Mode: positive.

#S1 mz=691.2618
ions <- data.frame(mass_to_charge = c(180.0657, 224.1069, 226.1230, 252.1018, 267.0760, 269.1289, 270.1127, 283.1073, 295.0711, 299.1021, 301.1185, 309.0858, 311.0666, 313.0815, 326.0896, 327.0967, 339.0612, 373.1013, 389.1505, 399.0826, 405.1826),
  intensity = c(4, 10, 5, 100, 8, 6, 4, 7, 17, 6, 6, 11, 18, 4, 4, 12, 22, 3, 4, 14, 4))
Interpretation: Ranked ion formulas (unconfirmed): C35H39N4O11+ 0.19. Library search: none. It comes off at 7.0 min.

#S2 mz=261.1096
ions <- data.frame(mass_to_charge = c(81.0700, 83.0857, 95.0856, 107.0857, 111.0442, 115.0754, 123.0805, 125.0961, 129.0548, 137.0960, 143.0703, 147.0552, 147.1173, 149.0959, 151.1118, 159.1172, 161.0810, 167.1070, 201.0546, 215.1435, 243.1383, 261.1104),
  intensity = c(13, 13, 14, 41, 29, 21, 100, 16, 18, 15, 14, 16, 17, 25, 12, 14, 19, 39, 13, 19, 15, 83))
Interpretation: Ion C13H18NaO4+, likely [M+Na]+ of C13H18O4; structure open. (p = 0.78). It comes off at 7.2 min.
Assigned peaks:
  261.1104 precursor
  167.1070 C10H15O2+ loss of C3H3NaO2
  161.0810 C7H13O4+
  159.1172 C12H15+
  151.1118 C10H15O+
  149.0959 C10H13O+
  147.1173 C11H15+
  143.0703 C7H11O3+
  137.0960 C9H13O+
  129.0548 C6H9O3+
  125.0961 C8H13O+
  123.0805 C8H11O+
  115.0754 C6H11O2+
  111.0442 C6H7O2+
  107.0857 C8H11+
  95.0856 C7H11+
  83.0857 C6H11+
  81.0700 C6H9+

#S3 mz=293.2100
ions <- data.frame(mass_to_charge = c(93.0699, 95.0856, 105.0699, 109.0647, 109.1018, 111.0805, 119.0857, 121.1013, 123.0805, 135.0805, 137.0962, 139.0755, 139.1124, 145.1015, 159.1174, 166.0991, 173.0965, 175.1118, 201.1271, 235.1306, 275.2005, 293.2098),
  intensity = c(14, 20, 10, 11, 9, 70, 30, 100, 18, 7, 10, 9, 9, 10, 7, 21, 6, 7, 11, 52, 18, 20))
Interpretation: Precursor loses H2O to 275.2005. Fragments with one fitting formula: 159.1174 C12H15+, 145.1015 C11H13+, 139.1124 C9H15O+, 137.0962 C9H13O+, 135.0805 C9H11O+, 123.0805 C8H11O+, 121.1013 C9H13+, 119.0857 C9H11+, 111.0805 C7H11O+, 109.1018 C8H13+, 109.0647 C7H9O+, 105.0699 C8H9+, 95.0856 C7H11+, 93.0699 C7H9+. No confident formula. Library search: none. It comes off at 6.9 min.

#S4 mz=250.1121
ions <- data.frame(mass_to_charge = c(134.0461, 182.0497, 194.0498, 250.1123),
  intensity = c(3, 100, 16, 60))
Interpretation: Tentatively N-(3-methylbut-2-enyl)-2-methylsulfanyl-7H-purin-6-amine, CSc1nc(NCC=C(C)C)c2[nH]cnc2n1 (C11H15N5S, [M+H]+). (p = 0.61). It comes off at 7.1 min.
Structure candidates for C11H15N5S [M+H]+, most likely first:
  61% N-(3-methylbut-2-enyl)-2-methylsulfanyl-7H-purin-6-amine, CSc1nc(NCC=C(C)C)c2[nH]cnc2n1
  39% not listed
Assigned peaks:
  250.1123 precursor
  194.0498 C7H8N5S+ loss of C4H8
  182.0497 C6H8N5S+ loss of C5H8

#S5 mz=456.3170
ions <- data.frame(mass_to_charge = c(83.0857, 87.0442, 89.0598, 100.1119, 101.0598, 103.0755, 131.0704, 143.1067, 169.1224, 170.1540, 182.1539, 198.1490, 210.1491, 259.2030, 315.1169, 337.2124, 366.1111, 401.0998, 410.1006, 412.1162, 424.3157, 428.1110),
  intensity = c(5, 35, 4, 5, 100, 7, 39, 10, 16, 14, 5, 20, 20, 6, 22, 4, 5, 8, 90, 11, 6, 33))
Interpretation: Ion formula C21H46NO9+; adduct and structure open. This scan alone may not settle the call. (p = 0.91). It comes off at 7.2 min.
Assigned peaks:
  210.1491 C12H20NO2+
  198.1490 C11H20NO2+
  182.1539 C11H20NO+
  170.1540 C10H20NO+
  169.1224 C10H17O2+
  143.1067 C8H15O2+
  131.0704 C6H11O3+
  103.0755 C5H11O2+
  101.0598 C5H9O2+
  89.0598 C4H9O2+
  87.0442 C4H7O2+
  83.0857 C6H11+

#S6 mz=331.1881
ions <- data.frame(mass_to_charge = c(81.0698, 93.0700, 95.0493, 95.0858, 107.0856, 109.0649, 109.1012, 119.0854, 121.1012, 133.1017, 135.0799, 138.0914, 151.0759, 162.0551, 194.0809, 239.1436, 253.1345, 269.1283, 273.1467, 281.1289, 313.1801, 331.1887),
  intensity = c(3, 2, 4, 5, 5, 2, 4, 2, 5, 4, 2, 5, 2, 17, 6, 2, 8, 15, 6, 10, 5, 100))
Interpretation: Fragments with one fitting formula: 151.0759 C9H11O2+, 138.0914 C8H12NO+, 133.1017 C10H13+, 121.1012 C9H13+, 119.0854 C9H11+, 109.1012 C8H13+, 109.0649 C7H9O+, 107.0856 C8H11+, 95.0858 C7H11+, 95.0493 C6H7O+, 93.0700 C7H9+, 81.0698 C6H9+. No confident formula. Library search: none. It comes off at 7.3 min.

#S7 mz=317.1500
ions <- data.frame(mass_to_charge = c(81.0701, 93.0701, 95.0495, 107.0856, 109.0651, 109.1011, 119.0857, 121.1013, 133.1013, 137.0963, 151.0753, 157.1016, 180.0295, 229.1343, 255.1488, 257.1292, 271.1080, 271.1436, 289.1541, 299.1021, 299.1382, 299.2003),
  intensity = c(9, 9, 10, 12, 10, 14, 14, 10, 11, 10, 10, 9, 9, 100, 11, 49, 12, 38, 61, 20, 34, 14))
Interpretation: Ion formula C17H21N2O4+; adduct and structure open. This scan alone may not settle the call. (p = 0.91). It comes off at 7.3 min.
Assigned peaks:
  289.1541 C16H21N2O3+ loss of CO
  271.1436 C16H19N2O2+ loss of CH2O2
  271.1080 C15H15N2O3+ loss of C2H6O
  257.1292 C15H17N2O2+ loss of C2H4O2
  255.1488 C16H19N2O+ loss of CH2O3
  229.1343 C14H17N2O+ loss of C3H4O3
  180.0295 C8H6NO4+
  157.1016 C12H13+
  151.0753 C9H11O2+
  137.0963 C9H13O+
  133.1013 C10H13+
  121.1013 C9H13+
  119.0857 C9H11+
  109.1011 C8H13+
  109.0651 C7H9O+
  107.0856 C8H11+
  95.0495 C6H7O+
  93.0701 C7H9+
  81.0701 C6H9+

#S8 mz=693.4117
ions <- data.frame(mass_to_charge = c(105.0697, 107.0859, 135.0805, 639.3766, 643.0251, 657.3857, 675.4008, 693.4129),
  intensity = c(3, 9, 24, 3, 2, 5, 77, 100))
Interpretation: Tentative composition C40H57N2O8+. (p = 0.51). It comes off at 7.3 min.
Structure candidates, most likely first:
  17% CNCCNCC1=CC2CC3(O)C4(CCCC15OC(=O)C=C5C24)CCC1C2(C=O)CCC(O)C4CC5C=CCC(C)C5CC(C(O)C13O)C42O as [M+H]+
  4% COCCCOC1CCC2(C)C(C1)C(=O)C=C1C3(O)CCC4C(C)(O)C(O)C5OC6C(O)NC(CC6C5C)C(=O)N5CC5CC#CC12CCC43C as [M+H-H2O]+
  79% not listed
Assigned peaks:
  693.4129 precursor
  675.4008 C40H55N2O7+ loss of H2O
  135.0805 C9H11O+
  107.0859 C8H11+

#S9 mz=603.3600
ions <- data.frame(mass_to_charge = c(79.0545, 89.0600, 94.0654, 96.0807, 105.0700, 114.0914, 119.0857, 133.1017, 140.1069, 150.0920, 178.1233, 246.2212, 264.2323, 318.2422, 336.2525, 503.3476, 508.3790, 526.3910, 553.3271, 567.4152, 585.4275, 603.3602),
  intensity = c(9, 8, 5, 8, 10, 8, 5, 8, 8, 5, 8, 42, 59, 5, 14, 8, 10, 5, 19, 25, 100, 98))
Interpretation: Fragments with one fitting formula: 140.1069 C8H14NO+, 133.1017 C10H13+, 114.0914 C6H12NO+, 105.0700 C8H9+, 96.0807 C6H10N+, 89.0600 C4H9O2+, 79.0545 C6H7+. No confident formula. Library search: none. It comes off at 7.0 min.

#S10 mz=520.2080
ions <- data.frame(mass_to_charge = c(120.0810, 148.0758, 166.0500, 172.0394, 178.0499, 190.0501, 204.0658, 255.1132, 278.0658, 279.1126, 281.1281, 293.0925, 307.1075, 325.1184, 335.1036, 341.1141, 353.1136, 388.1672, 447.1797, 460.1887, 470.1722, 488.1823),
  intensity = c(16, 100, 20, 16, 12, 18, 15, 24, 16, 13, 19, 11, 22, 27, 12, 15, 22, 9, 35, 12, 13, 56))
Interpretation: Ion C28H30N3O7+, likely [M+H]+ of C28H29N3O7; structure open. (p = 0.78). It comes off at 7.3 min.
Assigned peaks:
  488.1823 C27H26N3O6+ loss of CH4O
  470.1722 C27H24N3O5+ loss of CH6O2
  447.1797 C27H27O6+ loss of CH3N3O
  353.1136 C19H17N2O5+
  341.1141 C18H17N2O5+
  335.1036 C19H15N2O4+
  325.1184 C18H17N2O4+
  307.1075 C18H15N2O3+
  293.0925 C17H13N2O3+
  281.1281 C17H17N2O2+
  279.1126 C17H15N2O2+
  278.0658 C13H12NO6+
  255.1132 C15H15N2O2+
  204.0658 C11H10NO3+
  190.0501 C10H8NO3+
  178.0499 C9H8NO3+
  172.0394 C10H6NO2+
  166.0500 C8H8NO3+
  148.0758 C9H10NO+
  120.0810 C8H10N+

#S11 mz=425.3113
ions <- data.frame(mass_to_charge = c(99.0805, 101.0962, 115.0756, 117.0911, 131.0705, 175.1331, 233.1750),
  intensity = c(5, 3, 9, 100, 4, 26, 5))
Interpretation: Tentatively PPG (7), CC(O)COC(C)COC(C)COC(C)COC(C)COC(C)COC(C)CO (C21H44O8, [M+H]+). Likely class: Organooxygen compounds. (p = 0.69). It comes off at 7.0 min.
Structure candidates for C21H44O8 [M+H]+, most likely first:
  69% PPG (7), CC(O)COC(C)COC(C)COC(C)COC(C)COC(C)COC(C)CO
  7% CC(O)COCC(C)OCC(C)OCC(C)OCC(C)OCC(C)OCC(C)O
  6% OCCCOCCCOCCCOCCCOCCCOCCCOCCCO
  18% not listed
Assigned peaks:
  233.1750 C12H25O4+
  175.1331 C9H19O3+
  131.0705 C6H11O3+
  117.0911 C6H13O2+
  115.0756 C6H11O2+
  99.0805 C6H11O+

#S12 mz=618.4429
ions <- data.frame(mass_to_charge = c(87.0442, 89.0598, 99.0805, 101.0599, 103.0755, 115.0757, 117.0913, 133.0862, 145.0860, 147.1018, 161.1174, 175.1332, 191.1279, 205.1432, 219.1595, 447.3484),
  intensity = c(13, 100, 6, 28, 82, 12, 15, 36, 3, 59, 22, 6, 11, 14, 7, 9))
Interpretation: Ion C29H64NO12+, likely [M+NH4]+ of C29H60O12; structure open. (p = 0.81). It comes off at 7.3 min.
Assigned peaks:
  219.1595 C11H23O4+
  205.1432 C10H21O4+
  191.1279 C9H19O4+
  175.1332 C9H19O3+
  161.1174 C8H17O3+
  147.1018 C7H15O3+
  133.0862 C6H13O3+
  117.0913 C6H13O2+
  115.0757 C6H11O2+
  103.0755 C5H11O2+
  101.0599 C5H9O2+
  99.0805 C6H11O+
  89.0598 C4H9O2+
  87.0442 C4H7O2+

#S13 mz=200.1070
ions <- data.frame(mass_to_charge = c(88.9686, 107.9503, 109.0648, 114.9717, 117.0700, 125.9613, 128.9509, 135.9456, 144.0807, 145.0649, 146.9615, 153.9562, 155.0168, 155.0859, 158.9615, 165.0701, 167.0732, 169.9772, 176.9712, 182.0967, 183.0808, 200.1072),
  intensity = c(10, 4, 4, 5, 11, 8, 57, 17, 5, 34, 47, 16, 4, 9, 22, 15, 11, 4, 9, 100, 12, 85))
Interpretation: Tentative composition C13H14NO+. This scan alone may not settle the call. (p = 0.89). It comes off at 7.1 min.
Assigned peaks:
  200.1072 precursor
  183.0808 C13H11O+ loss of NH3
  182.0967 C13H12N+ loss of H2O
  167.0732 C12H9N+•
  165.0701 C13H9+ loss of H2O + NH3
  155.0859 C12H11+ loss of CH3NO
  145.0649 C10H9O+ loss of C3H5N
  144.0807 C10H10N+ loss of C3H4O
  117.0700 C9H9+ loss of C4H5NO
  109.0648 C7H9O+ loss of C6H5N

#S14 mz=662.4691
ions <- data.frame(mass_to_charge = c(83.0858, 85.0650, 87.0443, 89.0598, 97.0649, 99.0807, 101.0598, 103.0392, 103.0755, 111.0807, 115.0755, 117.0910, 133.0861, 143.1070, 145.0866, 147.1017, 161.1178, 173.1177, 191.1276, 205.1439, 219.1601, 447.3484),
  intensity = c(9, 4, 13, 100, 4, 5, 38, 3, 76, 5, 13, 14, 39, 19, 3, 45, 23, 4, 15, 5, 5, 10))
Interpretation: Ion C31H68NO13+, likely [M+NH4]+ of C31H64O13; structure open. (p = 0.81). It comes off at 7.2 min.
Assigned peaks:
  219.1601 C11H23O4+
  205.1439 C10H21O4+
  191.1276 C9H19O4+
  173.1177 C9H17O3+
  161.1178 C8H17O3+
  147.1017 C7H15O3+
  143.1070 C8H15O2+
  133.0861 C6H13O3+
  117.0910 C6H13O2+
  115.0755 C6H11O2+
  111.0807 C7H11O+
  103.0755 C5H11O2+
  101.0598 C5H9O2+
  99.0807 C6H11O+
  97.0649 C6H9O+
  89.0598 C4H9O2+
  87.0443 C4H7O2+
  83.0858 C6H11+

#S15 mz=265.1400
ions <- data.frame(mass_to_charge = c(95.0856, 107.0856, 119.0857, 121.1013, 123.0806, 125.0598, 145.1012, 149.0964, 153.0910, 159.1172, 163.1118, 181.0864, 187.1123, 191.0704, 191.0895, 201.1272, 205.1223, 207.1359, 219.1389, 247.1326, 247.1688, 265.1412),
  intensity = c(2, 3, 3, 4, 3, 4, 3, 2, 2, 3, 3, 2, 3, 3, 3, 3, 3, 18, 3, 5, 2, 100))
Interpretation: Fragments with one fitting formula: 125.0598 C7H9O2+, 123.0806 C8H11O+, 121.1013 C9H13+, 107.0856 C8H11+, 95.0856 C7H11+. No confident formula. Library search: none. It comes off at 7.3 min.

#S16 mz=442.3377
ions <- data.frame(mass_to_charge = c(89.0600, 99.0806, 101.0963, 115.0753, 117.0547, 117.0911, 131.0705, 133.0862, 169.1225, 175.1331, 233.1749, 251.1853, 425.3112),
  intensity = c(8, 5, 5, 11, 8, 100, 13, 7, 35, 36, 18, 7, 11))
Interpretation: [M+NH4]+ of C21H44O8, probably PPG (7), CC(O)COC(C)COC(C)COC(C)COC(C)COC(C)COC(C)CO. (p = 0.73). It comes off at 7.1 min.
Structure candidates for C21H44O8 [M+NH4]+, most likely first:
  73% PPG (7), CC(O)COC(C)COC(C)COC(C)COC(C)COC(C)COC(C)CO
  4% CC(O)COCC(C)OCC(C)OCC(C)OCC(C)OCC(C)OCC(C)O
  23% not listed
Assigned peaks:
  425.3112 C21H45O8+ loss of NH3
  251.1853 C12H27O5+
  233.1749 C12H25O4+
  175.1331 C9H19O3+
  169.1225 C10H17O2+
  133.0862 C6H13O3+
  131.0705 C6H11O3+
  117.0911 C6H13O2+
  117.0547 C5H9O3+
  115.0753 C6H11O2+
  101.0963 C6H13O+
  99.0806 C6H11O+
  89.0600 C4H9O2+ from *COC(C)CO

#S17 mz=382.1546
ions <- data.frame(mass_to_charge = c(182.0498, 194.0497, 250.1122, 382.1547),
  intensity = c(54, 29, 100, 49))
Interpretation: [M+H]+ of C16H23N5O4S, probably CSc1nc(NCC=C(C)C)c2ncn(C3OC(CO)C(O)C3O)c2n1. (p = 0.77). It comes off at 7.3 min.
Structure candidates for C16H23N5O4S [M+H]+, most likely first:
  77% CSc1nc(NCC=C(C)C)c2ncn(C3OC(CO)C(O)C3O)c2n1
  23% not listed
Assigned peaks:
  382.1547 precursor
  250.1122 C11H16N5S+ from *n1cnc2c(NCC=C(C)C)nc(SC)nc21
  194.0497 C7H8N5S+
  182.0498 C6H8N5S+

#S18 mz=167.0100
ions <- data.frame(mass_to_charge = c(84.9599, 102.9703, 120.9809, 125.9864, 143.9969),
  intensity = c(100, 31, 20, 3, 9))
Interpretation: Reads as calcium adduct ion (CaC3H8N2O2Na+). (p = 0.86). It comes off at 7.0 min.

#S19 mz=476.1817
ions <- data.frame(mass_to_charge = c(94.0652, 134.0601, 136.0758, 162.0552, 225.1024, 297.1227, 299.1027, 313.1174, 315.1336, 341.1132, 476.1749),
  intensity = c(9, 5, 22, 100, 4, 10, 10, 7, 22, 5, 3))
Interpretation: Tentative composition C26H26N3O6+. (p = 0.53). It comes off at 7.3 min.
Assigned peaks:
  341.1132 C18H17N2O5+
  315.1336 C17H19N2O4+
  313.1174 C17H17N2O4+
  299.1027 C16H15N2O4+
  297.1227 C17H17N2O3+
  162.0552 C9H8NO2+
  136.0758 C8H10NO+
  134.0601 C8H8NO+
  94.0652 C6H8N+

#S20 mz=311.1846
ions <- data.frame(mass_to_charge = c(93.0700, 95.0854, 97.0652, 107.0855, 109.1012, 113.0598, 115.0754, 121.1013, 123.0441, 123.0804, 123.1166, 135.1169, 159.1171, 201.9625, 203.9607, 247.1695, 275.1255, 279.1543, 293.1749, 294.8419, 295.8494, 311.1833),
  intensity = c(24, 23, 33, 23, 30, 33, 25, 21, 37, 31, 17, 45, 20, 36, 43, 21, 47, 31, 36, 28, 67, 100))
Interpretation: Ion formula C17H27O5+; adduct and structure open. This scan alone may not settle the call. (p = 0.94). It comes off at 7.4 min.
Assigned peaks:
  311.1833 precursor
  293.1749 C17H25O4+ loss of H2O
  247.1695 C16H23O2+ loss of CH2O2 + H2O
  159.1171 C12H15+
  135.1169 C10H15+
  123.1166 C9H15+
  123.0804 C8H11O+
  123.0441 C7H7O2+
  121.1013 C9H13+
  115.0754 C6H11O2+
  113.0598 C6H9O2+
  109.1012 C8H13+
  107.0855 C8H11+
  97.0652 C6H9O+
  95.0854 C7H11+
  93.0700 C7H9+

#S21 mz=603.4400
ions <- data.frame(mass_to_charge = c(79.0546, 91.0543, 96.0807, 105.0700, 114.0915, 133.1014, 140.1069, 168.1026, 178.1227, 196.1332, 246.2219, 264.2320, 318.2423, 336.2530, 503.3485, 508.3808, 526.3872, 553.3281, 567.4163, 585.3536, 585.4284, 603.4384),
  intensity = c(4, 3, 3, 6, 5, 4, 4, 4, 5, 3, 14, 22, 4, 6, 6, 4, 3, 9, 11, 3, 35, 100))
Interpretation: Tentative composition C35H59N2O6+. This scan alone may not settle the call. (p = 0.78). It comes off at 7.0 min.
Assigned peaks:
  603.4384 precursor
  585.4284 C35H57N2O5+ loss of H2O
  567.4163 C35H55N2O4+ loss of 2 H2O
  508.3808 C33H50NO3+ loss of C2H9NO3
  503.3485 C29H47N2O5+
  336.2530 C20H34NO3+
  318.2423 C20H32NO2+
  264.2320 C17H30NO+
  246.2219 C17H28N+
  196.1332 C11H18NO2+
  178.1227 C11H16NO+
  168.1026 C9H14NO2+
  140.1069 C8H14NO+
  133.1014 C10H13+
  114.0915 C6H12NO+
  105.0700 C8H9+
  96.0807 C6H10N+
  91.0543 C7H7+
  79.0546 C6H7+

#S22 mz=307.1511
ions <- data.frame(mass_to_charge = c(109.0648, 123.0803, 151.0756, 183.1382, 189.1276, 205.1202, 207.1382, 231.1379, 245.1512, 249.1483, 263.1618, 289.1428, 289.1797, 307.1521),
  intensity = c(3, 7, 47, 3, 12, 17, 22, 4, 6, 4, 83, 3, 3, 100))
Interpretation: Ion C15H24NaO5+, likely [M+Na]+ of C15H24O5; structure open. This scan alone may not settle the call. (p = 0.80). It comes off at 7.1 min.
Assigned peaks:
  307.1521 precursor
  263.1618 C14H24NaO3+ loss of CO2
  249.1483 C15H21O3+ loss of H3NaO2
  245.1512 C14H22NaO2+ loss of CH2O3
  231.1379 C15H19O2+ loss of H5NaO3
  207.1382 C13H19O2+
  205.1202 C11H18NaO2+
  189.1276 C13H17O+
  151.0756 C9H11O2+
  123.0803 C8H11O+
  109.0648 C7H9O+

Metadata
Sample origin: Pseudo-nitzschia galaxiae
MS platform: Q-Exactive
Study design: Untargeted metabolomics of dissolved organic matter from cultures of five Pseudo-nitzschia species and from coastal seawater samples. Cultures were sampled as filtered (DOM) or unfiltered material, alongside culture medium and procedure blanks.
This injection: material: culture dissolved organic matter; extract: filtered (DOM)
Study: Pseudonitzschia Metabolomes
